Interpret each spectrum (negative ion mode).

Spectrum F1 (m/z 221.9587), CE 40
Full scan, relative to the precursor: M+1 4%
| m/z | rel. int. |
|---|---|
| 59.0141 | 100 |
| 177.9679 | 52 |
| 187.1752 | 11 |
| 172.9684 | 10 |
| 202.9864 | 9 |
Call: Precursor loses CO2 to 177.9679. Retention time: 370 s.

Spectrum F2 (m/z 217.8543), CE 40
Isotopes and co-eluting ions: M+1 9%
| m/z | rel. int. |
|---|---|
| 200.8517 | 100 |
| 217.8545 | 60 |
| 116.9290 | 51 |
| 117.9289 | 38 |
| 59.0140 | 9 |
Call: Reads as inorganic or metal-containing ion. Retention time: 372 s.

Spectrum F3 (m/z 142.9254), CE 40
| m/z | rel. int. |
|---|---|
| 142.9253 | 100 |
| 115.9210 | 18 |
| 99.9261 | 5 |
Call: Best ion formula, uncertain: C3BrN2-. Retention time: 374 s.

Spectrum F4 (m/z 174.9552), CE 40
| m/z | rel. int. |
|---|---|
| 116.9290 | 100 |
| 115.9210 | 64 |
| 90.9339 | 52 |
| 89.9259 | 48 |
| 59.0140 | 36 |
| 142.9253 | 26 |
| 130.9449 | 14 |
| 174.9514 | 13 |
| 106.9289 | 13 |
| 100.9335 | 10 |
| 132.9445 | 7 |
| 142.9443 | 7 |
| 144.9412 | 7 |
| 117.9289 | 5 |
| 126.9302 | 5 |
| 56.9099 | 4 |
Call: Reads as inorganic or metal-containing ion. The spectrum may be mixed. Retention time: 374 s.

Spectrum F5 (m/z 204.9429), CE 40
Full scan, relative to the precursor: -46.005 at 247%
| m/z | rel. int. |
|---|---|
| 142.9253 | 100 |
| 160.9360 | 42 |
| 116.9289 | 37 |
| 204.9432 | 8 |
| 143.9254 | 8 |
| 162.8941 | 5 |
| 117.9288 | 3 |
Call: Reads as inorganic or metal-containing ion. Retention time: 375 s.

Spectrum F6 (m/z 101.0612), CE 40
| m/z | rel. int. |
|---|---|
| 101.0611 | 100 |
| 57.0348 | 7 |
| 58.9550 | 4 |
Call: C5H9O2-; most likely C5H10O2 as [M-H]-. No structure assigned. A better scan would help confirm this. The spectrum may be mixed. Retention time: 375 s.
Structure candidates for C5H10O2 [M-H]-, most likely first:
isovalerate, CC(C)CC(=O)O, p=29%
2-methylbutanoate, CCC(C)C(=O)O, p=9%
something else, p=62%
Annotated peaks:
101.0611 = C5H9O2- (precursor)
57.0348 = C3H5O- (loss of C2H4O)

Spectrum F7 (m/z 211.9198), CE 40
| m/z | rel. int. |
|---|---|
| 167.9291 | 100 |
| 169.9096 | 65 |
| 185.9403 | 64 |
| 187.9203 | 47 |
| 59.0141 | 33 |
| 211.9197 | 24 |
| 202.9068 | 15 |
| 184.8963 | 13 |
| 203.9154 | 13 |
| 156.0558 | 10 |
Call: Reads as inorganic or metal-containing ion. Retention time: 377 s.

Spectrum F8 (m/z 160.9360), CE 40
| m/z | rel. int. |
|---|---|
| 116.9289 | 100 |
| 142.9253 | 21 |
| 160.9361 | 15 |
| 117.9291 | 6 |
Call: Reads as inorganic or metal-containing ion. Retention time: 377 s.

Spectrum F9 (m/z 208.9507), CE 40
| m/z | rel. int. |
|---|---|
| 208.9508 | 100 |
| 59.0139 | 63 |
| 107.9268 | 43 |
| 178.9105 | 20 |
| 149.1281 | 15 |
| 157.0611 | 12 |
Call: Reads as inorganic or metal-containing ion. A better scan would help confirm this. Retention time: 378 s.

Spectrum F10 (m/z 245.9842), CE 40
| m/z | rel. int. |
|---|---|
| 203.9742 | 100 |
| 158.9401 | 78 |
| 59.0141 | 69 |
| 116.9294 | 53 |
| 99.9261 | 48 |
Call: Reads as inorganic or metal-containing ion. Retention time: 378 s.

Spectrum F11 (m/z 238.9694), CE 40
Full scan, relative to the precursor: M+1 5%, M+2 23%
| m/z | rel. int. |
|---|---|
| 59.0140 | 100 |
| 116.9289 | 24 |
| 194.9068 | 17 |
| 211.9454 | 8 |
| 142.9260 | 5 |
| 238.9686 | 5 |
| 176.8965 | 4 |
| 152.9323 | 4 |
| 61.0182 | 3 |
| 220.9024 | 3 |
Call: Formula candidates: C6H7O6S2-, score 0.49. Retention time: 384 s.

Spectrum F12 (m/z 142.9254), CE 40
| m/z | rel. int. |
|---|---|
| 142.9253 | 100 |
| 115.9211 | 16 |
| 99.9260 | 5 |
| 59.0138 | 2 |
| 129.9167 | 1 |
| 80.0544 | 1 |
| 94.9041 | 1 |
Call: Best ion formula, uncertain: C3BrN2-. Retention time: 384 s.

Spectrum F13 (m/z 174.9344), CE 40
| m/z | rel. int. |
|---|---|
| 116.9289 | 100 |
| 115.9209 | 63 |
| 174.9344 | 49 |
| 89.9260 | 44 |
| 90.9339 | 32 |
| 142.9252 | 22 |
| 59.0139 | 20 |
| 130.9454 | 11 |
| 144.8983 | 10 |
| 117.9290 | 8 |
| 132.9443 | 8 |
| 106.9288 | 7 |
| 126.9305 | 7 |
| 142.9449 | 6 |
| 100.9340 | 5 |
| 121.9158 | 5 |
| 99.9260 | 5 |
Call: Reads as inorganic or metal-containing ion. The spectrum may be mixed. Retention time: 384 s.

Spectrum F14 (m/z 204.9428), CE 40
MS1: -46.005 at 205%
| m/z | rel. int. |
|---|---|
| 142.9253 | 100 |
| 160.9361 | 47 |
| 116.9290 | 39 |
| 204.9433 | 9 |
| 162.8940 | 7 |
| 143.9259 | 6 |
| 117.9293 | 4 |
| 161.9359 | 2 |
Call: Reads as inorganic or metal-containing ion. Retention time: 385 s.

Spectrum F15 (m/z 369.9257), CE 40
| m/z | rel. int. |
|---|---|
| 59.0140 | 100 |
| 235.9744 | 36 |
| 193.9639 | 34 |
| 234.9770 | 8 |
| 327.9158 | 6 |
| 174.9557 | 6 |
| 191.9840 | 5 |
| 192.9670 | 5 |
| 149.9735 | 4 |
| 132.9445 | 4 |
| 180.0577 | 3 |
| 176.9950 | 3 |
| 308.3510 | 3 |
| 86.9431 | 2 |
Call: Reads as inorganic or metal-containing ion. Retention time: 386 s.

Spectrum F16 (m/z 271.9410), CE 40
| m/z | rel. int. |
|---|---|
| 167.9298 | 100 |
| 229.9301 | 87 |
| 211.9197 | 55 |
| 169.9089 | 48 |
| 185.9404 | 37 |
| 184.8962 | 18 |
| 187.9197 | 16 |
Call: Reads as inorganic or metal-containing ion. Retention time: 387 s.

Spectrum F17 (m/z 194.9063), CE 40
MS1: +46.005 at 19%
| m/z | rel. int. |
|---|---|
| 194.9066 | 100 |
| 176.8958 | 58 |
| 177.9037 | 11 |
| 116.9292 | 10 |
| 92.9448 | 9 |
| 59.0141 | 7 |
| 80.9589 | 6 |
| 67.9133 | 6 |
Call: Reads as inorganic or metal-containing ion. Retention time: 387 s.

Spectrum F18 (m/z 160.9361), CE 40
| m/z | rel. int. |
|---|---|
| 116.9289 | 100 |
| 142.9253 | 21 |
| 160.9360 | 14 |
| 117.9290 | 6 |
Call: Reads as inorganic or metal-containing ion. Retention time: 388 s.

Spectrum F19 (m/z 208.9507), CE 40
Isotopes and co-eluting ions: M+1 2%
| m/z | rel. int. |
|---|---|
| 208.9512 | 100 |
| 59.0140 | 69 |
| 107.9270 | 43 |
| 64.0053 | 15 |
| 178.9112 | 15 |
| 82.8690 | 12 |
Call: Reads as inorganic or metal-containing ion. A better scan would help confirm this. Retention time: 388 s.

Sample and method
Organism or sample type: Mus musculus
Instrument: Thermo Q Exactive HF hybrid Orbitrap
Preparation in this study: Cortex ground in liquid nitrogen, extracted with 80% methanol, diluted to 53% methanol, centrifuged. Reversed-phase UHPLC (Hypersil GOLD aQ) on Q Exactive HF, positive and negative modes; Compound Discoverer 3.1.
This injection: genotype: Shank3b knockout; material: anterior cingulate cortex; treatment: KO; sample source: Anterior Cingulate Cortex
Project: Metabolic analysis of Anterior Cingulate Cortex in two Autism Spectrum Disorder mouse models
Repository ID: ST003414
